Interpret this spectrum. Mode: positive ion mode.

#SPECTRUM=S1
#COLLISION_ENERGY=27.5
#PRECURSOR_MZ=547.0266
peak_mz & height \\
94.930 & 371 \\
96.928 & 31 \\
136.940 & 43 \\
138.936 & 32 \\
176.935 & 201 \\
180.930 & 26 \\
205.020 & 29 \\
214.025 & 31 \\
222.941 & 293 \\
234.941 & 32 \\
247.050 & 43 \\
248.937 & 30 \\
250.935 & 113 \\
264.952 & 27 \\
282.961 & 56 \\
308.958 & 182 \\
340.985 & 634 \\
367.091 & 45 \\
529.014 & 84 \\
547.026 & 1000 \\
Likely inorganic or metal-containing ion. (p = 0.80).

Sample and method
Species named by the depositors: Bombax ceiba
Mass spectrometer: Q Exactive
Data set: Reference metabolome of Bombax ceiba, several tissues, redundant spectra removed
